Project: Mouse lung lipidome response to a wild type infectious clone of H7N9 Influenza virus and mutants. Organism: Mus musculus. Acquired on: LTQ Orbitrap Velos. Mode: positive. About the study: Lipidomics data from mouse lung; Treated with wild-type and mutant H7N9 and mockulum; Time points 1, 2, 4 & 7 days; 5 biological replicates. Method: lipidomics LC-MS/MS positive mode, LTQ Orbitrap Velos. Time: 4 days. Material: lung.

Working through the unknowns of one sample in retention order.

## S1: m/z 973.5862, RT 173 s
487.3236 100
375.2101 59
431.2121 47
319.0982 8 C20H15O4+
488.1877 3
263.0114 3
917.6229 2
Call: Likely formula C29H43O4P ([2M+H]+, ion C58H87O8P2+). This ion alone may not settle the call.

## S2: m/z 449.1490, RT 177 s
393.0869 100 C15H23O8P2+
337.0240 63 C11H15O8P2+
449.1504 22 precursor
260.9926 19 C5H11O8P2+
155.0107 6 C3H8O5P+
147.1167 4
99.0265 4
136.9999 3
313.2738 3
Call: Likely formula C19H30O8P2 ([M+H]+, ion C19H31O8P2+).
Possible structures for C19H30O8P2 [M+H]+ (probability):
  CC(C)(C)c1ccc(OP2(=O)OCC3(COP(=O)(O)OC3)CO2)c(C(C)(C)C)c1, p=51%
  not listed, p=49%

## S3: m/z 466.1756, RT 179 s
393.0866 100 C15H23O8P2+
337.0236 39 C11H15O8P2+
213.0521 22
259.0139 18 C6H13O7P2+
179.0471 13 C6H12O4P+
466.1824 10
410.1189 7
195.0412 7 C6H12O5P+
214.0565 6
260.0151 6
Call: Ion formula probably C19H34NO8P2+. This ion alone may not settle the call.

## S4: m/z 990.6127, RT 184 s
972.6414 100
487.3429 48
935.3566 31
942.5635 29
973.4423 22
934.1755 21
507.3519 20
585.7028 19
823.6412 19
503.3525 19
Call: Ion formula probably C58H90NO8P2+. This ion alone may not settle the call.

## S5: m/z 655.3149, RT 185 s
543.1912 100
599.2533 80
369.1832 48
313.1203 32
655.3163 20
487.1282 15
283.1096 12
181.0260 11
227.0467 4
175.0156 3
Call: Precursor loses C4H8 to 599.2533. Formula candidates: C40H44N2NaO5+ (score 0.38, explains 100%).

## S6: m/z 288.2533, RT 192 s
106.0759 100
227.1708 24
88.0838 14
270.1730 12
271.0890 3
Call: Ion formula probably C16H34NO3+. Much of the strong signal is not assigned to this ion.

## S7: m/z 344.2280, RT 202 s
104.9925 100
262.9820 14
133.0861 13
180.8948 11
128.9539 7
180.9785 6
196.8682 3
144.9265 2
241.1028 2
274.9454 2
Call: Composition C14H34NO8+; not identified further. Much of the strong signal is not assigned to this ion.

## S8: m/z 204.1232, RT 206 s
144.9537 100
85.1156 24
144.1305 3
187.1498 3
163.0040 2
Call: Ion formula probably C9H18NO4+. Much of the strong signal is not assigned to this ion.

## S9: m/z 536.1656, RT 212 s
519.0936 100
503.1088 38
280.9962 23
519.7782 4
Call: Reads as siloxane background ion. This scan alone may not settle the call.

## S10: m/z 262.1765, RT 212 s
262.1769 100 precursor
116.0706 35 C5H10NO2+
230.1500 34 C10H20N3O3+
198.1236 21 C9H16N3O2+
104.9923 11
238.8772 11
256.8888 10
130.0863 9 C6H12NO2+
245.1490 5 C11H21N2O4+
237.8923 5
Call: Likely formula C11H23N3O4 ([M+H]+, ion C11H24N3O4+). Likely class: Carboxylic acids and derivatives.
Possible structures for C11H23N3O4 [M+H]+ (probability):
  COC(=O)NCCCCNCCCNC(=O)OC (in silico), p=22%
  not listed, p=78%

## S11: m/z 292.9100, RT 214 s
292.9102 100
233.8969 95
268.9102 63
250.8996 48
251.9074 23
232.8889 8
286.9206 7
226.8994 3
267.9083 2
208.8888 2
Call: Reads as inorganic or metal-containing ion.

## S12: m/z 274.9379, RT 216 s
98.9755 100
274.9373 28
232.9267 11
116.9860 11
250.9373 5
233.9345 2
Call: Reads as inorganic or metal-containing ion.

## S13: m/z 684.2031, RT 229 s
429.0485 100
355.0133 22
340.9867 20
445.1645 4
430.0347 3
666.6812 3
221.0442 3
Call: Reads as siloxane background ion. This scan alone may not settle the call.

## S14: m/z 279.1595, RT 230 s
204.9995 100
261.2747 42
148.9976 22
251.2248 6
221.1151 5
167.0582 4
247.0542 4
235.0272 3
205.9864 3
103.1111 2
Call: Composition C16H23O4+; not identified further. This scan alone may not settle the call. Much of the strong signal is not assigned to this ion.

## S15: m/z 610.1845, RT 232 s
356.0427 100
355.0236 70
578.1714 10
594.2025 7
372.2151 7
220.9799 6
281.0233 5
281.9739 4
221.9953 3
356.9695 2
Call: Reads as siloxane background ion. This scan alone may not settle the call.

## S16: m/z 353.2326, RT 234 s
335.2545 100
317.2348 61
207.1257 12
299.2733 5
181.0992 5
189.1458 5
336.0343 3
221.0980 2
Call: Composition C20H33O5+; not identified further. This scan alone may not settle the call. Much of the strong signal is not assigned to this ion.

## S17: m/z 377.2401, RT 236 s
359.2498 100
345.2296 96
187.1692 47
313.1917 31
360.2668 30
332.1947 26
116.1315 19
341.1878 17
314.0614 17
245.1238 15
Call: Ion formula probably C16H33N4O6+. This scan alone may not settle the call. Much of the strong signal is not assigned to this ion.

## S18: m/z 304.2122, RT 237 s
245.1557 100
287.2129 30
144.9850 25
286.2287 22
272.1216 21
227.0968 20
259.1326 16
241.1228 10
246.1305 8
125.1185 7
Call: Composition C15H30NO5+; not identified further. This scan alone may not settle the call. Much of the strong signal is not assigned to this ion.

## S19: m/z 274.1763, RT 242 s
173.1286 100 C8H17N2O2+
274.1764 95 precursor
128.0708 52 C6H10NO2+
116.0709 19 C5H10NO2+
130.0864 14 C6H12NO2+
185.1286 10 C9H17N2O2+
242.1502 7 C11H20N3O3+
199.1443 3
147.1131 3
Call: Ion formula probably C12H24N3O4+.

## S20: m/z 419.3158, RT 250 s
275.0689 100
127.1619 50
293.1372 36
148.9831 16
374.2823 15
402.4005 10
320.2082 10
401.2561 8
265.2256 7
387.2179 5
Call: Ion formula probably C26H43O4+. This scan alone may not settle the call. Much of the strong signal is not assigned to this ion.

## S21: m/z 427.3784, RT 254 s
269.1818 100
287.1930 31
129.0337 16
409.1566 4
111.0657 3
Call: Composition C26H51O4+; not identified further. This scan alone may not settle the call. Much of the strong signal is not assigned to this ion.

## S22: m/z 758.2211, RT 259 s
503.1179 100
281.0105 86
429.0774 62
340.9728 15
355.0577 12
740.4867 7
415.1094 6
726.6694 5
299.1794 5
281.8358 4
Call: Reads as siloxane background ion. This scan alone may not settle the call.

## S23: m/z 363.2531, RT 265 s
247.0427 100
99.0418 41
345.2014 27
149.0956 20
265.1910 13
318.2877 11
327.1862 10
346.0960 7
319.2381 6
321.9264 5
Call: Ion formula probably C22H35O4+. Much of the strong signal is not assigned to this ion.

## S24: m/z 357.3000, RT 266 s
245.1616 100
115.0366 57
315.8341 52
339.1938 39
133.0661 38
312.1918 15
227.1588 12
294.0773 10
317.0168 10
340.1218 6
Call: Ion formula probably C21H41O4+. This scan alone may not settle the call. Much of the strong signal is not assigned to this ion.

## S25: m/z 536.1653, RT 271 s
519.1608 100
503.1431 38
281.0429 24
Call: Reads as siloxane background ion. This scan alone may not settle the call.

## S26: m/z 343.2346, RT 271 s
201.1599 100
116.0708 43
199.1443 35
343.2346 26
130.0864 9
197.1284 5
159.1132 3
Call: Fragments with one fitting formula: 116.0708 C5H10NO2+. Formula candidates: C16H31N4O4+ (score 0.36, explains 100%).

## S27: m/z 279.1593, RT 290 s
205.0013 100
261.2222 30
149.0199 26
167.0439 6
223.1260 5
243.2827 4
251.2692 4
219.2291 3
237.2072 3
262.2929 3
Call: Composition C16H23O4+; not identified further. This scan alone may not settle the call. Much of the strong signal is not assigned to this ion.

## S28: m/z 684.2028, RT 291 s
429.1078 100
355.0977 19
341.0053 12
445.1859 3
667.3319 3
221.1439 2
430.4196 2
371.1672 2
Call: Reads as siloxane background ion. This scan alone may not settle the call.

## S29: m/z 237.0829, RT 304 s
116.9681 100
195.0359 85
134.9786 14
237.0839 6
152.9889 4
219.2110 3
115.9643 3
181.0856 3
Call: Probably not a sample metabolite as such: calcium adduct ion, CaC8H21O3S+.

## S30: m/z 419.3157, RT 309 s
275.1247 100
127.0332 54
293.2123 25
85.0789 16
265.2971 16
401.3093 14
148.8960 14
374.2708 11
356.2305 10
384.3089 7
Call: Ion formula probably C26H43O4+. Much of the strong signal is not assigned to this ion.

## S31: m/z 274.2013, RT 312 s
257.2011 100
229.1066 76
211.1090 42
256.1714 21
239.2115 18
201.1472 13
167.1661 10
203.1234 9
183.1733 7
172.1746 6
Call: Ion formula probably C14H28NO4+. This scan alone may not settle the call. Much of the strong signal is not assigned to this ion.

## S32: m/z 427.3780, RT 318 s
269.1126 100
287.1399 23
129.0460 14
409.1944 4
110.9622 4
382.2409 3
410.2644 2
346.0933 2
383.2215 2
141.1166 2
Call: Composition C26H51O4+; not identified further. This scan alone may not settle the call. Much of the strong signal is not assigned to this ion.

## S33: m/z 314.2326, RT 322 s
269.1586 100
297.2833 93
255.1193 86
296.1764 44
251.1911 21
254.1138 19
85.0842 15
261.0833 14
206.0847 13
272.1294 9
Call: Composition C17H32NO4+; not identified further. This scan alone may not settle the call. Much of the strong signal is not assigned to this ion.

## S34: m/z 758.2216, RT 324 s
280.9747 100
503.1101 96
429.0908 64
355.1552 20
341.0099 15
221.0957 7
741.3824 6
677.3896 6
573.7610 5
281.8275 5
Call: Reads as siloxane background ion. This scan alone may not settle the call.
